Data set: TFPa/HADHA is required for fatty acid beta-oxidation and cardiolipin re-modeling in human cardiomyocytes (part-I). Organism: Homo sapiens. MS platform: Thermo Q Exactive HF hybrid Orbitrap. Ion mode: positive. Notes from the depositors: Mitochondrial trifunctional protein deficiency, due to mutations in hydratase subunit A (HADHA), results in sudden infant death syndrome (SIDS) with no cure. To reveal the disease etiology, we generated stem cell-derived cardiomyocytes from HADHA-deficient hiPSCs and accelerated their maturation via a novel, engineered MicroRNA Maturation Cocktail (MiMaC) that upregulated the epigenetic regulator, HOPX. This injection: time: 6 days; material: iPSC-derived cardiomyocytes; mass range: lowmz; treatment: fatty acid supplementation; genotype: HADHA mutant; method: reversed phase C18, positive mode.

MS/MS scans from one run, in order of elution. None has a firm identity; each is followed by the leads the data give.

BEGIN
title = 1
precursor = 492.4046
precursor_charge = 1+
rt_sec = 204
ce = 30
Peak: 85.1012, Intensity: 103 (C6H13+)
Peak: 102.1277, Intensity: 999
END
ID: Tentative composition C30H54NO4+. Estimated probability 0.81.

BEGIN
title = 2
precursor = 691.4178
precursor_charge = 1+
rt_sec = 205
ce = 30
Peak: 189.0156, Intensity: 36
Peak: 301.1407, Intensity: 561 (C16H22NaO4+)
Peak: 413.2657, Intensity: 999 (C24H38NaO4+)
END
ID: Tentative composition C40H60NaO8+. Estimated probability 0.50.

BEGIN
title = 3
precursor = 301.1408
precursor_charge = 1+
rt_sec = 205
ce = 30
Peak: 106.0648, Intensity: 5
Peak: 171.0048, Intensity: 9
Peak: 189.0160, Intensity: 9 (C8H6NaO4+ loss of C8H16)
Peak: 301.1414, Intensity: 999 (precursor)
END
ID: Likely formula C16H22O4 ([M+Na]+, ion C16H22NaO4+). Class: Benzene and substituted derivatives. Estimated probability 0.77.
Possible structures for C16H22O4 [M+Na]+ (probability): Dibutyl phthalate, CCCCOC(=O)c1ccccc1C(=O)OCCCC 0.30 | MEHP, CCCCC(CC)COC(=O)c1ccccc1C(=O)O 0.14 | Octyl hydrogen phthalate, CCCCCCCCOC(=O)c1ccccc1C(=O)O 0.13 | 2-octan-2-yloxycarbonylbenzoic acid, CCCCCCC(C)OC(=O)c1ccccc1C(=O)O 0.06 | 2-(5-methylheptan-2-yloxycarbonyl)benzoic acid, CCC(C)CCC(C)OC(=O)c1ccccc1C(=O)O 0.04 | none of these 0.33

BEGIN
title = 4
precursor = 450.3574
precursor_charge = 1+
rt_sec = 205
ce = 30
Peak: 71.0855, Intensity: 128 (C5H11+)
Peak: 80.9475, Intensity: 110
Peak: 149.0231, Intensity: 999 (C8H5O3+)
Peak: 167.0335, Intensity: 103 (C8H7O4+)
Peak: 218.9933, Intensity: 215
END
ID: Tentative composition C27H48NO4+. Class: Benzene and substituted derivatives. Estimated probability 0.80.
Possible structures for C27H44O4 [M+NH4]+ (probability): 2-O-decyl 1-O-nonyl benzene-1,2-dicarboxylate, CCCCCCCCCCOC(=O)c1ccccc1C(=O)OCCCCCCCCC 0.12 | 2-(2,16-dimethylheptadecan-4-yloxycarbonyl)benzoic acid, CC(C)CCCCCCCCCCCC(CC(C)C)OC(=O)c1ccccc1C(=O)O 0.04 | 2-(2-methyloctadecan-4-yloxycarbonyl)benzoic acid, CCCCCCCCCCCCCCC(CC(C)C)OC(=O)c1ccccc1C(=O)O 0.04 | 2-(17-methyloctadecan-5-yloxycarbonyl)benzoic acid, CCCCC(CCCCCCCCCCCC(C)C)OC(=O)c1ccccc1C(=O)O 0.04 | 2-(17-methyloctadecan-3-yloxycarbonyl)benzoic acid, CCC(CCCCCCCCCCCCCC(C)C)OC(=O)c1ccccc1C(=O)O 0.03 | none of these 0.73

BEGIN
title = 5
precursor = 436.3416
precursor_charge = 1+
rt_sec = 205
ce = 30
Peak: 71.0856, Intensity: 144 (C5H11+)
Peak: 149.0233, Intensity: 999 (C8H5O3+)
Peak: 167.0339, Intensity: 167 (C8H7O4+)
END
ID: Likely formula C26H42O4 ([M+NH4]+, ion C26H46NO4+). Estimated probability 0.93.
Possible structures for C26H42O4 [M+NH4]+ (probability): Dinonyl phthalate, CCCCCCCCCOC(=O)c1ccccc1C(=O)OCCCCCCCCC 0.11 | Octyl decyl phthalate, CCCCCCCCCCOC(=O)c1ccccc1C(=O)OCCCCCCCC 0.05 | 1-O-heptyl 2-O-undecyl benzene-1,2-dicarboxylate, CCCCCCCCCCCOC(=O)c1ccccc1C(=O)OCCCCCCC 0.04 | bis(2-ethylheptyl) benzene-1,2-dicarboxylate, CCCCCC(CC)COC(=O)c1ccccc1C(=O)OCC(CC)CCCCC 0.03 | none of these 0.77

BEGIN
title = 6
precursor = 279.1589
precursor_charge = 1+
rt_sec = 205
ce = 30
Peak: 149.0233, Intensity: 999 (C8H5O3+ loss of C8H18O)
Peak: 167.0339, Intensity: 32
END
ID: Tentatively MEHP, CCCCC(CC)COC(=O)c1ccccc1C(=O)O (C16H22O4, [M+H]+). Class: Benzene and substituted derivatives. Estimated probability 0.66.
Possible structures for C16H22O4 [M+H]+ (probability): MEHP, CCCCC(CC)COC(=O)c1ccccc1C(=O)O 0.66 | Octyl hydrogen phthalate, CCCCCCCCOC(=O)c1ccccc1C(=O)O 0.04 | none of these 0.30

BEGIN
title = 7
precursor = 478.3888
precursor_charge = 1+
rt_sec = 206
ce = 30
Peak: 88.1121, Intensity: 999 (C5H14N+)
END
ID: Tentative composition C29H52NO4+. Estimated probability 0.81.

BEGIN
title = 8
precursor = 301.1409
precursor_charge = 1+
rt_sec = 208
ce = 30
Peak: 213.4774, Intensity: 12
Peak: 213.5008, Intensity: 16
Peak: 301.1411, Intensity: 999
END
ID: Ion formula C16H22NaO4+; adduct and structure open. This scan alone may not settle the call.

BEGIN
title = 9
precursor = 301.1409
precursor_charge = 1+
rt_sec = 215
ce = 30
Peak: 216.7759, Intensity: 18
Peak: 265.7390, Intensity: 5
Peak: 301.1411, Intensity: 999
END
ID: Ion formula C16H22NaO4+; adduct and structure open. This ion alone may not settle the call.

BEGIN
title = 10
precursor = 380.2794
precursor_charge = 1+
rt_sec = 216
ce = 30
Peak: 80.9480, Intensity: 57
Peak: 85.1013, Intensity: 117 (C6H13+)
Peak: 102.1277, Intensity: 999 (C6H16N+)
Peak: 218.9908, Intensity: 26
END
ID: Tentative composition C22H38NO4+. Estimated probability 0.69.

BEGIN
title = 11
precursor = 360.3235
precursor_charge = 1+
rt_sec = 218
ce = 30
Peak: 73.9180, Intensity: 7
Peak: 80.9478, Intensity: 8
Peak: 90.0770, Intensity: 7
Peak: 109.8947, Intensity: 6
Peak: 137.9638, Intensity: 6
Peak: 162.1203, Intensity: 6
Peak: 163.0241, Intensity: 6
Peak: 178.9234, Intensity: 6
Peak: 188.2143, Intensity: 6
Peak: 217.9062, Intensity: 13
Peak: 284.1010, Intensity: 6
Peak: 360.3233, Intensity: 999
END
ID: Ion formula C22H43NNaO+; adduct and structure open. This ion alone may not settle the call.

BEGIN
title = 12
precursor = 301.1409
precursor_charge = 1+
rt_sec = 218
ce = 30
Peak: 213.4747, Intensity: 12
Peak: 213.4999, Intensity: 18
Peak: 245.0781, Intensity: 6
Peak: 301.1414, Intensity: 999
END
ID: Tentative composition C16H22NaO4+. This scan alone may not settle the call.

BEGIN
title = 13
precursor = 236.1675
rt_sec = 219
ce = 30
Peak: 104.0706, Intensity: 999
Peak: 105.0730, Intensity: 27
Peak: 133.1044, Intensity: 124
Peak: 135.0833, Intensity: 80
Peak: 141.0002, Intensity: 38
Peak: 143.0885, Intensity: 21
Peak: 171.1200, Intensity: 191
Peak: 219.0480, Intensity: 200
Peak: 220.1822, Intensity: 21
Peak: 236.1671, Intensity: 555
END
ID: Tentative formulas, best first: C11H26NO2S+ 0.58. Top candidate: [M+H]+ of C11H25NO2S. Assuming C11H26NO2S+: main product ions: 171.1200 C10H19S+, 135.0833 C6H15OS+, 133.1044 C7H17S+, 104.0706 C4H10NO2+.

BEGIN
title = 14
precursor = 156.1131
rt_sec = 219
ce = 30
Peak: 84.0808, Intensity: 137 (C5H10N+ loss of C2H4N2O)
Peak: 111.0916, Intensity: 999 (C6H11N2+ loss of CH3NO)
Peak: 112.0758, Intensity: 55 (C6H10NO+ loss of CH4N2)
Peak: 156.1131, Intensity: 194 (precursor)
END
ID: Likely formula C7H13N3O ([M+H]+, ion C7H14N3O+). Class: Carboxylic acids and derivatives. Estimated probability 0.71.

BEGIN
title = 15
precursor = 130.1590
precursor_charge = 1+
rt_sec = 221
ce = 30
Peak: 74.0964, Intensity: 107 (C4H12N+ loss of C4H8)
Peak: 88.1121, Intensity: 464 (C5H14N+ loss of C3H6)
Peak: 130.1589, Intensity: 999 (precursor)
END
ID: Ion formula C8H20N+; adduct and structure open. Class: Organonitrogen compounds. Estimated probability 1.00.
